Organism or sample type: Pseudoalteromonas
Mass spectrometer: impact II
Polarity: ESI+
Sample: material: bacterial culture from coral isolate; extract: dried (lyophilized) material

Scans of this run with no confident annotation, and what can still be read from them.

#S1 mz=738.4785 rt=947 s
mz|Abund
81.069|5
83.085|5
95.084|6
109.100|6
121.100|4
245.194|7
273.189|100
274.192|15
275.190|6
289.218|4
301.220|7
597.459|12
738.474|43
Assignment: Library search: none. Formula: undetermined. Losses from the precursor: C2H8NO4P to 597.459. By mass alone: 109.100 C8H13+, 95.084 C7H11+, 83.085 C6H11+.

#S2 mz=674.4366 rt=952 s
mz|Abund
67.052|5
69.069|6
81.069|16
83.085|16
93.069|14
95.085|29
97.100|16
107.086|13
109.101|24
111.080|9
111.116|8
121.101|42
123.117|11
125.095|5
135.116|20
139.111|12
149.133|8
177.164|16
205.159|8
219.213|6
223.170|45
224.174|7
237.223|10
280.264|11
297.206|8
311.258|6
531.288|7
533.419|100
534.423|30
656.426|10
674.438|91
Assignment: A weak lead: PE 30:3;O, C35H64NO9P, [M+H]+.
Peaks: 69.069 C5H9+; 81.069 C6H9+; 83.085 C6H11+; 93.069 C7H9+; 95.085 C7H11+; 97.100 C7H13+; 107.086 C8H11+; 109.101 C8H13+; 111.080 C7H11O+; 111.116 C8H15+; 123.117 C9H15+; 125.095 C8H13O+; 135.116 C10H15+; 139.111 C9H15O+; 205.159 C14H21O+; 297.206 C17H29O4+; 311.258 C19H35O3+; 533.419 C33H57O5+ (C2H8NO4P lost); 656.426 C35H63NO8P+ (H2O lost); 674.438 precursor

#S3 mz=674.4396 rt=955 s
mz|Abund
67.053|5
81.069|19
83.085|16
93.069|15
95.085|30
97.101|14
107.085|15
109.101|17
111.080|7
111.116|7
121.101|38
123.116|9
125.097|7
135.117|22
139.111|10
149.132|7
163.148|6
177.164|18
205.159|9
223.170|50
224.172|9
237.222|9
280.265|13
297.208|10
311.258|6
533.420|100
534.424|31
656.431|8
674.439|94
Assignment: A weak lead: PE 30:3;O, C35H64NO9P, [M+H]+.
Peaks: 67.053 C5H7+; 81.069 C6H9+; 83.085 C6H11+; 93.069 C7H9+; 95.085 C7H11+; 97.101 C7H13+; 107.085 C8H11+; 109.101 C8H13+; 111.080 C7H11O+; 111.116 C8H15+; 123.116 C9H15+; 139.111 C9H15O+; 149.132 C11H17+; 311.258 C19H35O3+; 533.420 C33H57O5+ (C2H8NO4P lost); 674.439 precursor

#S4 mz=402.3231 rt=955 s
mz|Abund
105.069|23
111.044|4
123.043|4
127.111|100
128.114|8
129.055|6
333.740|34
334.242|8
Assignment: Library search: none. Formula: undetermined. By mass alone: 129.055 C6H9O3+, 127.111 C8H15O+, 105.069 C8H9+.

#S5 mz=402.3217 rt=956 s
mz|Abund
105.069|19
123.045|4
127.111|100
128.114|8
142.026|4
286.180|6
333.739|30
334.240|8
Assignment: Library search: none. Candidate ion formulas, none certain: C22H44NO5+ (score 0.40, explains 51%). By mass alone: 127.111 C8H15O+, 105.069 C8H9+.

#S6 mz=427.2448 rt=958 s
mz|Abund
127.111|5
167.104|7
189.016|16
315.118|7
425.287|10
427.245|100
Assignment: The ion is C24H36NaO5+. This scan alone may not settle the call.

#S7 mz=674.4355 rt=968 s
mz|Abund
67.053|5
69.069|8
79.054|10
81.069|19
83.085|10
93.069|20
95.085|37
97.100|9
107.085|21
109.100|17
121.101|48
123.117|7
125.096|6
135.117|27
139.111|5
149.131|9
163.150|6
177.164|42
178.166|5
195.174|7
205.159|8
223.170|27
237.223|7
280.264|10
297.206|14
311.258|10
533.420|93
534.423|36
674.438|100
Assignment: A weak lead: PE 30:3;O, C35H64NO9P, [M+H]+.
Peaks: 67.053 C5H7+; 69.069 C5H9+; 79.054 C6H7+; 81.069 C6H9+; 83.085 C6H11+; 93.069 C7H9+; 95.085 C7H11+; 97.100 C7H13+; 107.085 C8H11+; 109.100 C8H13+; 123.117 C9H15+; 125.096 C8H13O+; 135.117 C10H15+; 139.111 C9H15O+; 149.131 C11H17+; 177.164 C13H21+; 195.174 C13H23O+; 311.258 C19H35O3+; 533.420 C33H57O5+ (C2H8NO4P lost); 674.438 precursor

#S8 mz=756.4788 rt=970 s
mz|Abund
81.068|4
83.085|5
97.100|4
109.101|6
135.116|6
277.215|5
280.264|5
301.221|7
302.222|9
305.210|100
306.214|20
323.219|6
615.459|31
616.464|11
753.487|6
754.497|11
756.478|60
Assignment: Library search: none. Formula: undetermined. Losses from the precursor: C2H8NO4P to 615.459. By mass alone: 135.116 C10H15+, 109.101 C8H13+.

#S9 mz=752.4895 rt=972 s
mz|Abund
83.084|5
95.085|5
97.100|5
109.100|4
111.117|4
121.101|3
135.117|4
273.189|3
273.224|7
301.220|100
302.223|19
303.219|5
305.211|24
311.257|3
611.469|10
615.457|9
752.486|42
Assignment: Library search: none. Formula: undetermined. Losses from the precursor: C2H8NO4P to 611.469. By mass alone: 95.085 C7H11+.

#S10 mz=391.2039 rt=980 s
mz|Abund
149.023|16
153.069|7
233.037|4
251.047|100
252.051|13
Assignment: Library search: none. Candidate ion formulas, none certain: C21H31N2O3S+ (score 0.37, explains 84%).

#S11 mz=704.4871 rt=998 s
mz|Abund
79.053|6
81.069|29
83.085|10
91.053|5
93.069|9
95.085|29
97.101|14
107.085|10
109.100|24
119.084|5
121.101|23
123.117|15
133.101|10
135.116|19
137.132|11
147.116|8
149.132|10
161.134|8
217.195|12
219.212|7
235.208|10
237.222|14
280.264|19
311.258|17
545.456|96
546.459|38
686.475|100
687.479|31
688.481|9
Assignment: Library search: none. Candidate ion formulas, none certain: C44H66NO6+ (score 0.55, explains 84%); C37H71NO9P+ (score 0.40, explains 84%). Top candidate: [M+H]+ of C44H65NO6. If C44H66NO6+: assigned ions: 686.475 C44H64NO5+, 311.258 C19H35O3+, 217.195 C16H25+, 149.132 C11H17+, 147.116 C11H15+, 137.132 C10H17+, 135.116 C10H15+, 133.101 C10H13+, 119.084 C9H11+, 109.100 C8H13+, 107.085 C8H11+, 97.101 C7H13+, 95.085 C7H11+, 93.069 C7H9+, 91.053 C7H7+, 83.085 C6H11+, 81.069 C6H9+, 79.053 C6H7+. Losses from the precursor: H2O to 686.475.

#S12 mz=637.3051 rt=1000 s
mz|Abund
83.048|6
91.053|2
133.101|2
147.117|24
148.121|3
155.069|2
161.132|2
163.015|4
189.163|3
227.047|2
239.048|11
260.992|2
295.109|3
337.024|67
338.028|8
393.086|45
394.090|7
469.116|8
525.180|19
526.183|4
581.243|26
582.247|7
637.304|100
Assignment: C33H51O8P2+; most likely C33H50O8P2 as [M+H]+. No structure assigned.
Peaks: 83.048 C5H7O+; 147.117 C11H15+; 163.015 C5H8O4P+; 337.024 C18H10O5P+; 393.086 C15H23O8P2+; 469.116 C21H27O8P2+ (C12H24 lost); 525.180 C25H35O8P2+ (C8H16 lost); 581.243 C29H43O8P2+ (C4H8 lost); 637.304 precursor
Possible structures for C33H50O8P2 [M+H]+ (probability): CC(C)(C)c1ccc(OP2(=O)OCC3(CO2)COP(=O)(Oc2ccc(C(C)(C)C)cc2C(C)(C)C)OC3)c(C(C)(C)C)c1 (48%); not listed (52%)

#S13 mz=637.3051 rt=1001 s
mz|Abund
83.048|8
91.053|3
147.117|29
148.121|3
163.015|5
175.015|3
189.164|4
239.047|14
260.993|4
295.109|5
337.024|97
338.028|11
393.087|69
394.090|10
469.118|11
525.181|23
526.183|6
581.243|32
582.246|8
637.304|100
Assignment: Ion formula probably C33H51O8P2+.
Peaks: 83.048 C5H7O+; 147.117 C11H15+; 163.015 C5H8O4P+; 393.087 C15H23O8P2+; 469.118 C21H27O8P2+ (C12H24 lost); 581.243 C29H43O8P2+ (C4H8 lost); 637.304 precursor
Possible structures for C33H50O8P2 [M+H]+ (probability): CC(C)(C)c1ccc(OP2(=O)OCC3(CO2)COP(=O)(Oc2ccc(C(C)(C)C)cc2C(C)(C)C)OC3)c(C(C)(C)C)c1 (28%); not listed (72%)

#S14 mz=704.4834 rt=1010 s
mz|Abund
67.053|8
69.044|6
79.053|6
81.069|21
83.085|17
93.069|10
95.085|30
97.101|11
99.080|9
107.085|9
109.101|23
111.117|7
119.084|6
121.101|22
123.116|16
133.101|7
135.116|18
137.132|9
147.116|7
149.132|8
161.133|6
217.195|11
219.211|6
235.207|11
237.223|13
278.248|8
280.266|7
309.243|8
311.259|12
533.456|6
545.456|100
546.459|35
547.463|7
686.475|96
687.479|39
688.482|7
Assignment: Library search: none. Candidate ion formulas, none certain: C37H71NO9P+ (score 0.73, explains 93%); C44H66NO6+ (score 0.21, explains 89%). Top candidate: [M+H]+ of C37H70NO9P. If C37H71NO9P+: fragments: 686.475 C37H69NO8P+, 545.456 C35H61O4+, 533.456 C34H61O4+, 278.248 C18H32NO+, 161.133 C12H17+, 149.132 C11H17+, 147.116 C11H15+, 137.132 C10H17+, 135.116 C10H15+, 133.101 C10H13+, 123.116 C9H15+, 119.084 C9H11+, 111.117 C8H15+, 109.101 C8H13+, 107.085 C8H11+, 99.080 C6H11O+, 97.101 C7H13+, 95.085 C7H11+, 93.069 C7H9+, 83.085 C6H11+, 81.069 C6H9+, 79.053 C6H7+, 67.053 C5H7+.

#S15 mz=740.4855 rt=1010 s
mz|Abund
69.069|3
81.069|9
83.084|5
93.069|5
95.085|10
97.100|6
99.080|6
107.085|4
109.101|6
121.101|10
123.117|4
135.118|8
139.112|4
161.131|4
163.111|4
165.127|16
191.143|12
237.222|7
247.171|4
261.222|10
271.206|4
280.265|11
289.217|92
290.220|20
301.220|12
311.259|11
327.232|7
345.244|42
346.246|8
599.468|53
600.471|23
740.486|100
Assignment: Ion formula probably C40H71NO9P+.
Peaks: 81.069 C6H9+; 83.084 C6H11+; 93.069 C7H9+; 95.085 C7H11+; 97.100 C7H13+; 99.080 C6H11O+; 107.085 C8H11+; 109.101 C8H13+; 123.117 C9H15+; 139.112 C9H15O+; 165.127 C11H17O+; 191.143 C13H19O+; 311.259 C22H33N+•; 345.244 C25H31N+•; 740.486 precursor
